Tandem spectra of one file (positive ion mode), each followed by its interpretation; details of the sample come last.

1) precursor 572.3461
490.2642 11
489.2548 51
401.1752 8 [C18H29N2O6S+]
303.1784 15
302.1137 16
286.1513 13 [C11H20N5O4+]
274.1163 16
268.1382 10 [C11H18N5O3+]
262.1636 18
261.1580 40 [C15H21N2O2+]
247.1446 8 [C14H19N2O2+]
245.1285 17 [C14H17N2O2+]
234.1683 18
233.1639 100 [C14H21N2O+]
229.1166 13
219.1448 19 [C8H19N4O3+]
217.1360 23 [C10H21N2OS+]
215.1376 28 [C10H19N2O3+]
175.1157 22
170.0579 8
159.0912 67 [C10H11N2+]
158.0874 9
130.0626 18
127.0845 13
120.0809 77 [C8H10N+]
116.0704 12 [C5H10NO2+]
86.0972 35
70.0655 9 [C4H8N+]
Annotation: Ion C27H50N5O6S+, likely [M+H]+ of C27H49N5O6S; structure open. A better scan would help confirm this. Retention time: 236 s.

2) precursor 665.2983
665.2972 7 [C26H45N6O14+ precursor]
623.0324 13
622.0289 100
546.2366 6
540.0101 9
528.2290 19
518.2429 6
500.2413 9 [C19H38N3O12+]
434.1592 7
433.1581 32 [C18H27NO11+•]
416.1491 18
415.1445 56
388.1439 11
347.1245 5
346.1259 28
328.1131 6
312.1508 7 [C9H22N5O7+]
285.1469 7 [C18H21O3+]
259.0938 7 [C11H11N6O2+]
217.0799 60 [C6H11N5O4+•]
201.1230 6 [C9H17N2O3+]
199.0695 10 [C6H9N5O3+•]
189.0874 42
173.1276 10 [C8H17N2O2+]
171.0763 9 [C7H11N2O3+]
126.0541 5 [C6H8NO2+]
102.0535 7
86.0958 10 [C5H12N+]
Annotation: Ion C26H45N6O14+, likely [M+H]+ of C26H44N6O14; structure open. Class: Polypeptides. Retention time: 78 s.

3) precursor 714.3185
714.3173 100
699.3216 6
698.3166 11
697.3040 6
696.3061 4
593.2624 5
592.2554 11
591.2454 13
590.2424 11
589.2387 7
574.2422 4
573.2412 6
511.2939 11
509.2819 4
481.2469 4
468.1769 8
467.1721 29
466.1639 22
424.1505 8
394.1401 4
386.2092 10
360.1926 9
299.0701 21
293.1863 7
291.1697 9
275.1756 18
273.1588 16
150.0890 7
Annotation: Neutral losses: H2O to 696.3061. Tentative formulas, best first: C43H44N3O7+ (96% of fragment height). Retention time: 263 s.

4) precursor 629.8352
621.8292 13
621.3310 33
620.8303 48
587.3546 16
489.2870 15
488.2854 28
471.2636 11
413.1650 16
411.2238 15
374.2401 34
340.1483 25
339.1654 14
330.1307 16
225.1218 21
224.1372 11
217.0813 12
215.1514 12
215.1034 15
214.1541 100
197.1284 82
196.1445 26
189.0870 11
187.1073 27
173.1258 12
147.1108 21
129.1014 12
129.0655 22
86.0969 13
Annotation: By mass alone: 129.0655 C5H9N2O2+, 86.0969 C5H12N+. Retention time: 184 s.

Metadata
Organism or sample type: Mus musculus
Acquired on: impact
Study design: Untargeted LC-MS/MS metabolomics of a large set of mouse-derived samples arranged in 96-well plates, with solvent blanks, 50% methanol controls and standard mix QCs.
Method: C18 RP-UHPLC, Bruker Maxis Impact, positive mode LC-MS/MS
Tags: GNPS, Metabolomics, mus musculus
